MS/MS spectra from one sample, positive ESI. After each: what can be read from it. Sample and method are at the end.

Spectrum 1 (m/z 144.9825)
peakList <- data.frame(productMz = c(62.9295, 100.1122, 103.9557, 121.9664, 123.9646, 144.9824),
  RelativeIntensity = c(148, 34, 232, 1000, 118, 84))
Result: Reads as inorganic or metal-containing ion. Estimated probability 0.80. It comes off at 7.1 min.

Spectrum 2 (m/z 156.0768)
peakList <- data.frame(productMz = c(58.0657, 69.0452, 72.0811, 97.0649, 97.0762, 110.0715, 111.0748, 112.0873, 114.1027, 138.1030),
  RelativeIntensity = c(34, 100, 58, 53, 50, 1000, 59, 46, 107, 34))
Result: [M+H]+ of C6H9N3O2; best candidate, uncertain: histidine, NC(Cc1c[nH]cn1)C(=O)O. Estimated probability 0.62. It comes off at 7.1 min.
Peak formulas, by exact mass: 69.0452 = C3H5N2+ (loss of C3H5NO2) | 72.0811 = C4H10N+ (loss of C2N2O2) | 97.0762 = C5H9N2+ (loss of CHNO2) | 110.0715 = C5H8N3+ (loss of CH2O2) | 112.0873 = C5H10N3+ (loss of CO2)
Possible structures for C6H9N3O2 [M+H]+ (probability): 62% histidine, NC(Cc1c[nH]cn1)C(=O)O | 38% other

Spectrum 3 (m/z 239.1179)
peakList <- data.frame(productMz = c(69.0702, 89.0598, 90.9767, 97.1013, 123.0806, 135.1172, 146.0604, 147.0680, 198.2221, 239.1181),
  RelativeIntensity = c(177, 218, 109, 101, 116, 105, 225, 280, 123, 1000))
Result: Best ion formula, uncertain: C15H15N2O+. This scan alone may not settle the call. Estimated probability 0.84. It comes off at 7.2 min.
Peak formulas, by exact mass: 69.0702 = C5H9+ | 123.0806 = C8H11O+ | 146.0604 = C9H8NO+ (loss of C6H7N) | 147.0680 = C9H9NO+• | 239.1181 = precursor

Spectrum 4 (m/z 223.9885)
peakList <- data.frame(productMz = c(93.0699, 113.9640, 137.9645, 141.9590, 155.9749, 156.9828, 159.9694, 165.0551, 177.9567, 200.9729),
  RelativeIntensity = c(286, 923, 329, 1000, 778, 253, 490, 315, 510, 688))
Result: Reads as inorganic or metal-containing ion. Estimated probability 0.80. It comes off at 7.2 min.

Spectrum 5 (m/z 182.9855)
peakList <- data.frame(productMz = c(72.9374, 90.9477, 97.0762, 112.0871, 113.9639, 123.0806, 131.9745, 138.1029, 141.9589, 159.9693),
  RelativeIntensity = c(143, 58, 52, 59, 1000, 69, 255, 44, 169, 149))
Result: Reads as inorganic or metal-containing ion. Estimated probability 0.80. It comes off at 7.3 min.

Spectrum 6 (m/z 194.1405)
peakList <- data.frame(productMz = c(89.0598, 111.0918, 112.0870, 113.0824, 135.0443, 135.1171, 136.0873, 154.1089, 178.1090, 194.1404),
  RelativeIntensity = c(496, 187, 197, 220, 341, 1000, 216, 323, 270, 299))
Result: Composition C9H16N5+; not identified further. This ion alone may not settle the call. Estimated probability 0.96. It comes off at 7.3 min.
Peak formulas, by exact mass: 111.0918 = C6H11N2+ (loss of C3H5N3) | 112.0870 = C5H10N3+ (loss of C4H6N2) | 113.0824 = C4H9N4+ (loss of C5H7N) | 136.0873 = C7H10N3+ (loss of C2H6N2) | 154.1089 = C6H12N5+ (loss of C3H4) | 178.1090 = C8H12N5+ (loss of CH4) | 194.1404 = precursor

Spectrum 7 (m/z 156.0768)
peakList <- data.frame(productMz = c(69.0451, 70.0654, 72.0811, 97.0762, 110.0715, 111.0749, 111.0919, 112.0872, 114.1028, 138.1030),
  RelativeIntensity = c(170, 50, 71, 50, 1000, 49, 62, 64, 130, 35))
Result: [M+H]+ of C6H9N3O2; best candidate, uncertain: histidine, NC(Cc1c[nH]cn1)C(=O)O. Estimated probability 0.63. It comes off at 7.3 min.
Peak formulas, by exact mass: 69.0451 = C3H5N2+ (loss of C3H5NO2) | 70.0654 = C4H8N+ (loss of C2H2N2O2) | 72.0811 = C4H10N+ (loss of C2N2O2) | 97.0762 = C5H9N2+ (loss of CHNO2) | 110.0715 = C5H8N3+ (loss of CH2O2) | 112.0872 = C5H10N3+ (loss of CO2)
Possible structures for C6H9N3O2 [M+H]+ (probability): 63% histidine, NC(Cc1c[nH]cn1)C(=O)O | 37% other

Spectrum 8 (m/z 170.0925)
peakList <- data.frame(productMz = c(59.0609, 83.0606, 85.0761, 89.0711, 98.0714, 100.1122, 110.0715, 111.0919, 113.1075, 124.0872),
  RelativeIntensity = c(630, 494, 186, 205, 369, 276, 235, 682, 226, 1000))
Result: C7H12N3O2+; most likely C7H11N3O2 as [M+H]+. No structure assigned. Estimated probability 0.79. It comes off at 7.4 min.
Peak formulas, by exact mass: 59.0609 = C2H7N2+ | 83.0606 = C4H7N2+ (loss of C3H5NO2) | 85.0761 = C4H9N2+ (loss of C3H3NO2) | 89.0711 = C3H9N2O+ (loss of C4H3NO) | 98.0714 = C4H8N3+ (loss of C3H4O2) | 110.0715 = C5H8N3+ (loss of C2H4O2) | 111.0919 = C6H11N2+ (loss of CHNO2) | 124.0872 = C6H10N3+ (loss of CH2O2)
Possible structures (probability): 6% 1-Methyl-L-histidine, Cn1cnc(CC(N)C(=O)O)c1 as [M+H]+ | 6% 3-methylhistidine, C[n+]1c[nH]cc1CC(N)C(=O)O as [M+H]+ | 4% 2-(1H-imidazol-5-ylmethylamino)propanoic acid, CC(NCc1cnc[nH]1)C(=O)O as [M+H]+ | 84% other

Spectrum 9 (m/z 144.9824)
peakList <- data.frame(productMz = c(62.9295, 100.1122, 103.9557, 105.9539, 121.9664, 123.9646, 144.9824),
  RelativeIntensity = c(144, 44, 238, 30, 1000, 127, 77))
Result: Reads as inorganic or metal-containing ion. Estimated probability 0.80. It comes off at 7.5 min.

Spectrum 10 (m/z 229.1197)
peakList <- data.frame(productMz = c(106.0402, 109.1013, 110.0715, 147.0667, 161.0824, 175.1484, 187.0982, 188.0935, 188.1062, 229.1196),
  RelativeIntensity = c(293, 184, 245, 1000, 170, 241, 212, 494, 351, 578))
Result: Best ion formula, uncertain: C11H13N6+. Estimated probability 0.82. It comes off at 7.5 min.
Peak formulas, by exact mass: 106.0402 = C5H4N3+ | 110.0715 = C5H8N3+ | 147.0667 = C7H7N4+ (loss of C4H6N2) | 161.0824 = C8H9N4+ (loss of C3H4N2) | 187.0982 = C10H11N4+ (loss of CH2N2) | 188.0935 = C9H10N5+ (loss of C2H3N) | 188.1062 = C10H12N4+• | 229.1196 = precursor

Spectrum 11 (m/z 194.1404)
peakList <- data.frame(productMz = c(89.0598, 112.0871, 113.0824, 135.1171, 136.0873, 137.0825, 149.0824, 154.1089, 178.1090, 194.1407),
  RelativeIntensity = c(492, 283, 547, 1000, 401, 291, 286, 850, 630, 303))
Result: Best ion formula, uncertain: C9H16N5+. Estimated probability 0.57. It comes off at 7.5 min.
Peak formulas, by exact mass: 112.0871 = C5H10N3+ (loss of C4H6N2) | 113.0824 = C4H9N4+ (loss of C5H7N) | 136.0873 = C7H10N3+ (loss of C2H6N2) | 137.0825 = C6H9N4+ (loss of C3H7N) | 149.0824 = C7H9N4+ (loss of C2H7N) | 154.1089 = C6H12N5+ (loss of C3H4) | 178.1090 = C8H12N5+ (loss of CH4) | 194.1407 = precursor

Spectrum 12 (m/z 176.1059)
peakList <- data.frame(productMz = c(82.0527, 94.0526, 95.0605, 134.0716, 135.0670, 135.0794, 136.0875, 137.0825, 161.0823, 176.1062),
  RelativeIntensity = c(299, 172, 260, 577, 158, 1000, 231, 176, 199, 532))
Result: Fragments with one fitting formula: 137.0825 C6H9N4+, 134.0716 C7H8N3+. Formula: undetermined. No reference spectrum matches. It comes off at 7.5 min.

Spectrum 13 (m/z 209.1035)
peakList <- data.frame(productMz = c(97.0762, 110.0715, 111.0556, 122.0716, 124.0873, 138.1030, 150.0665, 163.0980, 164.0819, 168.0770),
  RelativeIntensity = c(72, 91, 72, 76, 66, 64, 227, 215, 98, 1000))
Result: Best ion formula, uncertain: C9H13N4O2+. Estimated probability 0.88. It comes off at 7.6 min.
Peak formulas, by exact mass: 97.0762 = C5H9N2+ | 110.0715 = C5H8N3+ (loss of C4H5NO2) | 111.0556 = C5H7N2O+ (loss of C4H6N2O) | 122.0716 = C6H8N3+ (loss of C3H5NO2) | 124.0873 = C6H10N3+ (loss of C3H3NO2) | 138.1030 = C7H12N3+ (loss of C2HNO2) | 150.0665 = C7H8N3O+ (loss of C2H5NO) | 163.0980 = C8H11N4+ (loss of CH2O2) | 164.0819 = C8H10N3O+ (loss of CH3NO) | 168.0770 = C7H10N3O2+ (loss of C2H3N)

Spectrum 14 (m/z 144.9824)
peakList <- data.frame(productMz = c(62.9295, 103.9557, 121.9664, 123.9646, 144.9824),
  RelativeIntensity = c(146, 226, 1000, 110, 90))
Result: Reads as inorganic or metal-containing ion. Estimated probability 0.80. It comes off at 7.7 min.

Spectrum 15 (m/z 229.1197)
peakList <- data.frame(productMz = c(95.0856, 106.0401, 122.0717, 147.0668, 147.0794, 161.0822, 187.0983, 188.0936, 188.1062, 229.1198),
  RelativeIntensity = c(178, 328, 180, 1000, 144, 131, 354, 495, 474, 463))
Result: Best ion formula, uncertain: C11H13N6+. This scan alone may not settle the call. Estimated probability 0.81. It comes off at 7.7 min.
Peak formulas, by exact mass: 95.0856 = C7H11+ | 106.0401 = C5H4N3+ | 122.0717 = C6H8N3+ | 147.0668 = C7H7N4+ (loss of C4H6N2) | 147.0794 = C8H9N3+• | 161.0822 = C8H9N4+ (loss of C3H4N2) | 187.0983 = C10H11N4+ (loss of CH2N2) | 188.0936 = C9H10N5+ (loss of C2H3N) | 188.1062 = C10H12N4+• | 229.1198 = precursor

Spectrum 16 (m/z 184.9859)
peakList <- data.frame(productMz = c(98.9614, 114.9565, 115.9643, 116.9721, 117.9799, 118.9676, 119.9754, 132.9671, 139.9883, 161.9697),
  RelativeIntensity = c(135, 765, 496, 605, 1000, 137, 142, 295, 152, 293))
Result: Reads as inorganic or metal-containing ion. This scan alone may not settle the call. Estimated probability 0.78. It comes off at 7.7 min.

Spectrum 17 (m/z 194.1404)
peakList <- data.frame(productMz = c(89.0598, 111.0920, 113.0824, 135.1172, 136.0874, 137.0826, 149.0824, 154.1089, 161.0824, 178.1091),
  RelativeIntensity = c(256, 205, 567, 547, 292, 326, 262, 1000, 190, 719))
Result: Best ion formula, uncertain: C9H16N5+. Estimated probability 0.57. It comes off at 7.7 min.
Peak formulas, by exact mass: 111.0920 = C6H11N2+ (loss of C3H5N3) | 113.0824 = C4H9N4+ (loss of C5H7N) | 136.0874 = C7H10N3+ (loss of C2H6N2) | 137.0826 = C6H9N4+ (loss of C3H7N) | 149.0824 = C7H9N4+ (loss of C2H7N) | 154.1089 = C6H12N5+ (loss of C3H4) | 178.1091 = C8H12N5+ (loss of CH4)

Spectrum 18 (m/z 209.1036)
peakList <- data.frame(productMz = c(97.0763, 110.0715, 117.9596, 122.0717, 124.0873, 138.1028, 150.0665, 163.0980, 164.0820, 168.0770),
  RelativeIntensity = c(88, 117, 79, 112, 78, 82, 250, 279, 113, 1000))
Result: Best ion formula, uncertain: C9H13N4O2+. Estimated probability 0.88. It comes off at 7.8 min.
Peak formulas, by exact mass: 97.0763 = C5H9N2+ | 110.0715 = C5H8N3+ (loss of C4H5NO2) | 122.0717 = C6H8N3+ (loss of C3H5NO2) | 124.0873 = C6H10N3+ (loss of C3H3NO2) | 138.1028 = C7H12N3+ (loss of C2HNO2) | 150.0665 = C7H8N3O+ (loss of C2H5NO) | 163.0980 = C8H11N4+ (loss of CH2O2) | 164.0820 = C8H10N3O+ (loss of CH3NO) | 168.0770 = C7H10N3O2+ (loss of C2H3N)

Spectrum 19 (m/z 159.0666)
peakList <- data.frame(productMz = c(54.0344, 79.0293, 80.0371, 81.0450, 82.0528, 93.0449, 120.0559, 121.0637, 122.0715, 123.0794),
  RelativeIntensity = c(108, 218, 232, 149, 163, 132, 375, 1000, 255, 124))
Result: Candidate ion formulas, none certain: C8H7N4+ (score 0.86, explains 68%). If C8H7N4+: fragment formulas: 120.0559 C6H6N3+, 93.0449 C5H5N2+, 81.0450 C4H5N2+, 79.0293 C4H3N2+, 54.0344 C3H4N+. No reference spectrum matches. It comes off at 7.8 min.

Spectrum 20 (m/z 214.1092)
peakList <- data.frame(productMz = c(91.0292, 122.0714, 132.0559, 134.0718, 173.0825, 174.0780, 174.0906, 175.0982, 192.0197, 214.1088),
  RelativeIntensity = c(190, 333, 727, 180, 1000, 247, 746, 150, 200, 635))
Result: Composition C11H12N5+; not identified further. This scan alone may not settle the call. Estimated probability 0.94. It comes off at 7.8 min.
Peak formulas, by exact mass: 91.0292 = C5H3N2+ | 122.0714 = C6H8N3+ (loss of C5H4N2) | 132.0559 = C7H6N3+ (loss of C4H6N2) | 134.0718 = C7H8N3+ (loss of C4H4N2) | 173.0825 = C9H9N4+ (loss of C2H3N) | 174.0780 = C8H8N5+ (loss of C3H4) | 174.0906 = C9H10N4+• | 175.0982 = C9H11N4+ (loss of C2HN) | 214.1088 = precursor

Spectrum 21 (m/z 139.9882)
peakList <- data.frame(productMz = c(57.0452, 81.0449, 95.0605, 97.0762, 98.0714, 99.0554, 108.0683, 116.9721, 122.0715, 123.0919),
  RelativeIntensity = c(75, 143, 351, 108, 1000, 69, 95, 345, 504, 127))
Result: Formula: undetermined. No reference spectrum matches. It comes off at 7.9 min.

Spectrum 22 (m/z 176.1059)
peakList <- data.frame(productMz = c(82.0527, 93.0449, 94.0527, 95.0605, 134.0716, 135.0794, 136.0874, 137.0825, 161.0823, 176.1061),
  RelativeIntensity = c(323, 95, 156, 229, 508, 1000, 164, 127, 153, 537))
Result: Fragments with one fitting formula: 137.0825 C6H9N4+, 134.0716 C7H8N3+. Formula: undetermined. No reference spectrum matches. It comes off at 7.9 min.

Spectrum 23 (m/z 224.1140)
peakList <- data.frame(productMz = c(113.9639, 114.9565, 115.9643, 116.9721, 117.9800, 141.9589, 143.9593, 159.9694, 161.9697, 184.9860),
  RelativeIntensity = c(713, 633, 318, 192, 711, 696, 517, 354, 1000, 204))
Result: Formula: undetermined. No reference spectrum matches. It comes off at 7.9 min.

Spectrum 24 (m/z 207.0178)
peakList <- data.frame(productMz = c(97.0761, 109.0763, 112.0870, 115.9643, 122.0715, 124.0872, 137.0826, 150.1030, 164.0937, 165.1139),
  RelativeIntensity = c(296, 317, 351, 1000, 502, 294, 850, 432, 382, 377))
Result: Formula: undetermined. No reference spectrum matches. It comes off at 7.9 min.

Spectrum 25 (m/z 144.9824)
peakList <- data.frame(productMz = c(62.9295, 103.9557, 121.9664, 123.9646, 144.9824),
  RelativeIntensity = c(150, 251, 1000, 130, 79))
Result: Reads as inorganic or metal-containing ion. Estimated probability 0.80. It comes off at 8.0 min.

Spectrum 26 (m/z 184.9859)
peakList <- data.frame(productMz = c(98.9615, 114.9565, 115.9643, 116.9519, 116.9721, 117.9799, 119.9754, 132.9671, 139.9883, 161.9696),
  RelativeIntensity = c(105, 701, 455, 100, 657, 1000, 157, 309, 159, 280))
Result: Reads as inorganic or metal-containing ion. Estimated probability 0.80. It comes off at 8.1 min.

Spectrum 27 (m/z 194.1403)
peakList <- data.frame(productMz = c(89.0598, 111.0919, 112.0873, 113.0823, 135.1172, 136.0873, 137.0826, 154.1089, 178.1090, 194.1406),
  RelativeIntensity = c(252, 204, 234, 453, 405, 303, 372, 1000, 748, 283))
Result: Best ion formula, uncertain: C9H16N5+. Estimated probability 0.57. It comes off at 8.1 min.
Peak formulas, by exact mass: 111.0919 = C6H11N2+ (loss of C3H5N3) | 112.0873 = C5H10N3+ (loss of C4H6N2) | 113.0823 = C4H9N4+ (loss of C5H7N) | 136.0873 = C7H10N3+ (loss of C2H6N2) | 137.0826 = C6H9N4+ (loss of C3H7N) | 154.1089 = C6H12N5+ (loss of C3H4) | 178.1090 = C8H12N5+ (loss of CH4) | 194.1406 = precursor

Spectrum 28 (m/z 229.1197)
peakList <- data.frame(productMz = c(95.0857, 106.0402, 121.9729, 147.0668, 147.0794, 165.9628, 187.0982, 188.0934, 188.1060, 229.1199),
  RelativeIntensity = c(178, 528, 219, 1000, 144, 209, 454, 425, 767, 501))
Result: Best ion formula, uncertain: C11H13N6+. This scan alone may not settle the call. Estimated probability 0.81. It comes off at 8.1 min.
Peak formulas, by exact mass: 95.0857 = C7H11+ | 106.0402 = C5H4N3+ | 147.0668 = C7H7N4+ (loss of C4H6N2) | 147.0794 = C8H9N3+• | 187.0982 = C10H11N4+ (loss of CH2N2) | 188.0934 = C9H10N5+ (loss of C2H3N) | 188.1060 = C10H12N4+• | 229.1199 = precursor

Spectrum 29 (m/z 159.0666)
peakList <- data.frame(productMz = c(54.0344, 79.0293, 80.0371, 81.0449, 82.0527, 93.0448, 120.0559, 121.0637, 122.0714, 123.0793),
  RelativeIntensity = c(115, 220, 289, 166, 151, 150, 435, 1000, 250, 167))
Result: Candidate ion formulas, none certain: C8H7N4+ (score 0.85, explains 69%). If C8H7N4+: peaks explained: 120.0559 C6H6N3+, 93.0448 C5H5N2+, 81.0449 C4H5N2+, 79.0293 C4H3N2+, 54.0344 C3H4N+. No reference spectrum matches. It comes off at 8.1 min.

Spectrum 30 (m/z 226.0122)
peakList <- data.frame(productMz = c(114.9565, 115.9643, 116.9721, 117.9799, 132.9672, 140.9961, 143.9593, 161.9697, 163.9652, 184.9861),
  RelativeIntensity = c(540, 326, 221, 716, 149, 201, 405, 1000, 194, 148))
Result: Reads as inorganic or metal-containing ion. Estimated probability 0.80. It comes off at 8.1 min.

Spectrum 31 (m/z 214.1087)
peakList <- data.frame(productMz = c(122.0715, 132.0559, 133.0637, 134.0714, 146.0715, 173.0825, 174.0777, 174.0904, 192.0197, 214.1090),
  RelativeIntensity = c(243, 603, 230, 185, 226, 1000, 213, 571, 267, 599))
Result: Composition C11H12N5+; not identified further. This scan alone may not settle the call. Estimated probability 0.94. It comes off at 8.2 min.
Peak formulas, by exact mass: 122.0715 = C6H8N3+ (loss of C5H4N2) | 132.0559 = C7H6N3+ (loss of C4H6N2) | 133.0637 = C7H7N3+• | 134.0714 = C7H8N3+ (loss of C4H4N2) | 146.0715 = C8H8N3+ (loss of C3H4N2) | 173.0825 = C9H9N4+ (loss of C2H3N) | 174.0777 = C8H8N5+ (loss of C3H4) | 174.0904 = C9H10N4+• | 214.1090 = precursor

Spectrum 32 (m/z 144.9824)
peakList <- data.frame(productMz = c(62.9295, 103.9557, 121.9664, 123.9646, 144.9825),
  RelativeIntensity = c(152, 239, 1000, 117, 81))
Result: Reads as inorganic or metal-containing ion. Estimated probability 0.80. It comes off at 8.2 min.

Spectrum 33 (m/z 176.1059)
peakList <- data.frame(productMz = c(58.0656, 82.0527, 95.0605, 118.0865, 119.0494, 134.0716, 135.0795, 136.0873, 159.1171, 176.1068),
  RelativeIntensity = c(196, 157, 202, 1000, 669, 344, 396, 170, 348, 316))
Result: Fragments with one fitting formula: 136.0873 C7H10N3+, 134.0716 C7H8N3+, 58.0656 C3H8N+. Formula: undetermined. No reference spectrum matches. It comes off at 8.3 min.

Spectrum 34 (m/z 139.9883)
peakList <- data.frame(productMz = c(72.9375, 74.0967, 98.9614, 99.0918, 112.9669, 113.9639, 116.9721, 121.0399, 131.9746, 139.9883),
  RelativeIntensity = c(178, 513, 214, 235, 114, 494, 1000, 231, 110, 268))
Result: Reads as inorganic or metal-containing ion. This scan alone may not settle the call. Estimated probability 0.78. It comes off at 8.3 min.

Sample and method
Organism: Homo sapiens
Instrument: Q Exactive
Study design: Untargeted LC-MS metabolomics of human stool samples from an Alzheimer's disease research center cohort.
Sample: material: stool
Data set: U19 Stanford ADRC Samples
MassIVE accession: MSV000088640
